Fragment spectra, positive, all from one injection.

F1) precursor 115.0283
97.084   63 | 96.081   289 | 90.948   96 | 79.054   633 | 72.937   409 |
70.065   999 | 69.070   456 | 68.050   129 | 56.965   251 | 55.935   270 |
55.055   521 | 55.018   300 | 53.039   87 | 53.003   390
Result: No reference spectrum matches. No confident formula. Fragments with one fitting formula: 55.018 C3H3O+. tR 89 s.

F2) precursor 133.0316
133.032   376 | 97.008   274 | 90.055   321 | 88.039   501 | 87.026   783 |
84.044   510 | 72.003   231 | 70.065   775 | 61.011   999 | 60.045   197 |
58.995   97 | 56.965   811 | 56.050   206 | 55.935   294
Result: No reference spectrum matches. No confident formula. Precursor loses CH2O2 to 87.026. Fragments with one fitting formula: 60.045 C2H6NO+, 56.050 C3H6N+. tR 89 s.

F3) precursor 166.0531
166.054   97 C5H12NO3S+ (precursor) | 149.026   91 C5H9O3S+ (NH3 lost) | 120.981   23 | 102.055   140 C4H8NO2+ (CH4OS lost) | 84.960   65 |
84.044   20 | 75.026   287 | 74.975   21 | 74.024   999 C2H4NO2+ (C3H8OS lost) | 58.065   22 |
57.070   99 C4H9+ (CH3NO3S lost) | 56.965   727 | 56.050   681 C3H6N+ (C2H6O3S lost) | 53.002   56 C3HO+ (C2H11NO2S lost)
Result: [M+H]+ of C5H11NO3S, probably Methionine sulfoxide, C[S+]([O-])CCC(N)C(=O)O. Likely class: Carboxylic acids and derivatives. tR 89 s.
Ranked candidates for C5H11NO3S [M+H]+: 87% Methionine sulfoxide, C[S+]([O-])CCC(N)C(=O)O; 13% something else

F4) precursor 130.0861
130.086   90 C6H12NO2+ (precursor) | 85.048   57 | 84.081   344 C5H10N+ (CH2O2 lost) | 84.044   999 C4H6NO+ (C2H6O lost) | 56.050   332 C3H6N+ (C3H6O2 lost) |
53.002   23
Result: Tentatively Pipecolic acid, O=C(O)C1CCCCN1 (C6H11NO2, [M+H]+). Likely class: Carboxylic acids and derivatives. tR 90 s.
Ranked candidates for C6H11NO2 [M+H]+: 68% Pipecolic acid, O=C(O)C1CCCCN1; 32% something else

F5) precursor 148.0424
148.043   618 C5H10NO2S+ (precursor) | 130.086   72 | 130.050   396 | 120.011   643 C3H6NO2S+ (C2H4 lost) | 102.001   139 C3H4NOS+ (C2H6O lost) |
91.054   159 | 88.021   84 C3H6NS+ (C2H4O2 lost) | 84.081   389 C5H10N+ (O2S lost) | 84.044   925 C4H6NO+ (CH4OS lost) | 74.024   777 C2H4NO2+ (C3H6S lost) |
74.006   994 C2H4NS+ (C3H6O2 lost) | 56.965   999 | 56.050   364 C3H6N+ (C2H4O2S lost) | 53.003   167 C3HO+ (C2H9NOS lost)
Result: Ion formula probably C5H10NO2S+. Likely class: Carboxylic acids and derivatives. tR 90 s.

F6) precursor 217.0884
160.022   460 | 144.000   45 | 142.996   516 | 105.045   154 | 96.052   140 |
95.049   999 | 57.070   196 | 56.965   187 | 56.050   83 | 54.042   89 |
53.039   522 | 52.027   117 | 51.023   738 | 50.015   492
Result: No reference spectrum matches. Candidate ion formulas, none certain: C10H17O3S+, score 0.09. Fragments with one fitting formula: 95.049 C6H7O+, 57.070 C4H9+, 53.039 C4H5+, 51.023 C4H3+. tR 90 s.

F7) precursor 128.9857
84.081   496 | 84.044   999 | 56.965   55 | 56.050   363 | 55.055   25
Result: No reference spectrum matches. No confident formula. tR 91 s.

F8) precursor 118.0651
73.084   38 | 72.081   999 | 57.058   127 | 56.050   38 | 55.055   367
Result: The ion is C8H8N+. Some main peaks are unassigned, so the spectrum may be mixed. tR 91 s.

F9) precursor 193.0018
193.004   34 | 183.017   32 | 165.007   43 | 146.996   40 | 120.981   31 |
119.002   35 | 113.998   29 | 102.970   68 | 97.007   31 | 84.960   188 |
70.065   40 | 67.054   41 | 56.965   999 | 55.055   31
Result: Probably not a sample metabolite as such: calcium adduct ion, CaC4H9O6+. tR 91 s.

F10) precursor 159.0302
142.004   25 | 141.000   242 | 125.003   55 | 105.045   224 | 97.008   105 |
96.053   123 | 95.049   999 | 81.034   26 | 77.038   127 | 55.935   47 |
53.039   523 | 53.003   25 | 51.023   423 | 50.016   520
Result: The ion is C6H8NO2S+. Likely class: Benzene and substituted derivatives. The selected precursor is its M+1 isotope peak. tR 91 s.

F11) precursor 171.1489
171.149   430 C9H19N2O+ (precursor) | 146.996   62 | 119.001   67 | 116.966   65 | 95.049   66 |
89.071   315 C3H9N2O+ (C6H10 lost) | 84.044   96 C4H6NO+ (C5H13N lost) | 83.085   97 C6H11+ (C3H8N2O lost) | 72.044   605 C3H6NO+ (C6H13N lost) | 69.070   100 C5H9+ (C4H10N2O lost) |
56.965   999 | 55.055   476 C4H7+ (C5H12N2O lost) | 53.039   65 C4H5+ (C5H14N2O lost) | 53.003   84 C3HO+ (C6H18N2 lost)
Result: Ion formula probably C9H19N2O+. tR 92 s.
Ranked candidates for C9H18N2O [M+H]+: 24% 3-Cyclohexyl-1,1-dimethylurea, CN(C)C(=O)NC1CCCCC1; 76% something else

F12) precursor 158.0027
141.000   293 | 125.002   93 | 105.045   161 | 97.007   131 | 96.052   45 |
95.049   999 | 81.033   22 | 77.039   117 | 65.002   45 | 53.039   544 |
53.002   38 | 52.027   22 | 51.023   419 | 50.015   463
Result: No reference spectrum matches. No confident formula. Fragments with one fitting formula: 53.039 C4H5+, 51.023 C4H3+. tR 92 s.

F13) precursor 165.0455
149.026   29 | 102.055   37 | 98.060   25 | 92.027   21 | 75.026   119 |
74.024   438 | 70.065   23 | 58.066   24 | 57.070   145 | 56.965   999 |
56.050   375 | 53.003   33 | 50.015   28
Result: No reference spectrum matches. No confident formula. Fragments with one fitting formula: 74.024 C2H4NO2+. tR 93 s.

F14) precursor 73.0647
58.061   20 | 57.058   326 | 56.058   91 | 56.050   234 | 55.055   999 C4H7+ (H2O lost) |
53.039   41 | 53.003   21
Result: Likely formula C4H8O ([M+H]+, ion C4H9O+). Likely class: Organooxygen compounds. tR 94 s.
Ranked candidates for C4H8O [M+H]+: 34% 2-methylpropanal, CC(C)C=O; 11% Butanone, CCC(C)=O; 55% something else

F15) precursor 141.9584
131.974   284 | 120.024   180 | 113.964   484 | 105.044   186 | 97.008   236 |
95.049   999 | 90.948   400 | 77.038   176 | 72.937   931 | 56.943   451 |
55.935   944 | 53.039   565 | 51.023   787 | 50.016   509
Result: Probably not a sample metabolite as such: iron adduct ion, FeC3H4NO2+. tR 94 s.

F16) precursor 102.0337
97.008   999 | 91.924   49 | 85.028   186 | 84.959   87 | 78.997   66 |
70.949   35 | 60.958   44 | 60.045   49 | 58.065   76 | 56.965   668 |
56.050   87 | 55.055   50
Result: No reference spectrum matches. No confident formula. tR 95 s.

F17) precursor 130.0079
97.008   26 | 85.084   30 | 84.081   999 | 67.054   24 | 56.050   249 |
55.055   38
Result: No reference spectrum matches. No confident formula. tR 96 s.

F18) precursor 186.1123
186.112   918 C9H16NO3+ (precursor) | 175.032   66 | 128.070   355 C6H10NO2+ (C3H6O lost) | 126.091   218 C7H12NO+ (C2H4O2 lost) | 100.076   209 C5H10NO+ (C4H6O2 lost) |
95.049   187 C6H7O+ (C3H9NO2 lost) | 88.021   48 | 70.065   369 C4H8N+ (C5H8O3 lost) | 67.054   345 C5H7+ (C4H9NO3 lost) | 57.070   51 C4H9+ (C5H7NO3 lost) |
56.965   999 | 56.050   75 C3H6N+ (C6H10O3 lost) | 55.935   231 | 55.055   148 C4H7+ (C5H9NO3 lost)
Result: Likely formula C9H15NO3 ([M+H]+, ion C9H16NO3+). A better scan would help confirm this. tR 98 s.

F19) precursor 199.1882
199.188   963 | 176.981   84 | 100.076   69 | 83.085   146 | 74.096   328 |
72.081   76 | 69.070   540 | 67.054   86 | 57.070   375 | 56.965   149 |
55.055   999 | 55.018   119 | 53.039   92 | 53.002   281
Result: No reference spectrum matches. No confident formula. Fragments with one fitting formula: 74.096 C4H12N+. tR 98 s.

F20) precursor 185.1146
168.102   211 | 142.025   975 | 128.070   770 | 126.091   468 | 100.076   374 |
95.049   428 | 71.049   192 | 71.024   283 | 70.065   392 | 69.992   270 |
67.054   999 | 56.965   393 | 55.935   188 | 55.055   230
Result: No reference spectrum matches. No confident formula. Fragments with one fitting formula: 128.070 C6H10NO2+, 126.091 C7H12NO+. tR 99 s.

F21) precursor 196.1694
196.169   999 C12H22NO+ (precursor) | 169.036   170 | 141.041   25 | 95.085   64 C7H11+ (C5H11NO lost) | 93.070   29 C7H9+ (C5H13NO lost) |
84.044   53 C4H6NO+ (C8H16 lost) | 81.070   115 C6H9+ (C6H13NO lost) | 79.054   31 C6H7+ (C6H15NO lost) | 70.065   25 C4H8N+ (C8H14O lost) | 69.070   31 C5H9+ (C7H13NO lost) |
67.054   142 C5H7+ (C7H15NO lost) | 56.965   230 | 55.055   177 C4H7+ (C8H15NO lost) | 55.018   26 C3H3O+ (C9H19N lost)
Result: Likely formula C12H21NO ([M+H]+, ion C12H22NO+). tR 100 s.

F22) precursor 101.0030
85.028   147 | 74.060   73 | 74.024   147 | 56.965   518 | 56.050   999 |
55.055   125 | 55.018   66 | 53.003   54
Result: The ion is C2H6NaOS+. This ion alone may not settle the call. Some main peaks are unassigned, so the spectrum may be mixed. tR 100 s.

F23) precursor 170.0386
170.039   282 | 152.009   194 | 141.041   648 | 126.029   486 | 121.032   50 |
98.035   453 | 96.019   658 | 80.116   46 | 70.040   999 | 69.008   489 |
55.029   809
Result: [M+H]+ of C5H4N4O3, probably Uric acid, O=c1[nH]c(=O)c2[nH]c(O)nc2[nH]1. Likely class: Imidazopyrimidines. The selected precursor is its M+1 isotope peak. tR 100 s.

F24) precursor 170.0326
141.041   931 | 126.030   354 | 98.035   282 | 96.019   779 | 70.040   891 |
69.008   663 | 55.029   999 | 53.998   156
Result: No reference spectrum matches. No confident formula. Fragments with one fitting formula: 98.035 C3H4N3O+, 96.019 C3H2N3O+, 70.040 C2H4N3+, 69.008 C2HN2O+, 55.029 C2H3N2+. tR 101 s.

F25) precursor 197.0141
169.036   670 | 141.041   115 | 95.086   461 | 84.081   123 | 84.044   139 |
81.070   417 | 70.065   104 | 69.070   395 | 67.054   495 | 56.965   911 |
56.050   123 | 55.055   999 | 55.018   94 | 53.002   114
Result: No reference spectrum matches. No confident formula. tR 101 s.

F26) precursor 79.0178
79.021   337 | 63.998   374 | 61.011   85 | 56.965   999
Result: The ion is C5H3O+. This ion alone may not settle the call. Some main peaks are unassigned, so the spectrum may be mixed. tR 102 s.

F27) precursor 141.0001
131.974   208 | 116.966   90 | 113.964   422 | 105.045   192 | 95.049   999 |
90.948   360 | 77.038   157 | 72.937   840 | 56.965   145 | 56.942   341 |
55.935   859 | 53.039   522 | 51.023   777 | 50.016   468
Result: The ion is C6H5O2S+. Some main peaks are unassigned, so the spectrum may be mixed. tR 103 s.

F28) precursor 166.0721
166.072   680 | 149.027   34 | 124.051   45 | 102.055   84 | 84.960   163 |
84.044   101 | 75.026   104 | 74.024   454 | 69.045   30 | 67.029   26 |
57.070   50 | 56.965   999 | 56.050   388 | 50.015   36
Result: Ion formula probably C6H8N5O+. This spectrum alone may not be enough to confirm it. tR 103 s.

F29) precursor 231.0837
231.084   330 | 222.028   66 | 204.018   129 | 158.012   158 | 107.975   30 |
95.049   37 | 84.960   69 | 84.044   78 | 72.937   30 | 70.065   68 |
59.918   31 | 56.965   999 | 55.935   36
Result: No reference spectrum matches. No confident formula. Fragments with one fitting formula: 84.044 C4H6NO+, 70.065 C4H8N+. tR 104 s.

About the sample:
Source: Homo sapiens
Instrument: Q Exactive
Sample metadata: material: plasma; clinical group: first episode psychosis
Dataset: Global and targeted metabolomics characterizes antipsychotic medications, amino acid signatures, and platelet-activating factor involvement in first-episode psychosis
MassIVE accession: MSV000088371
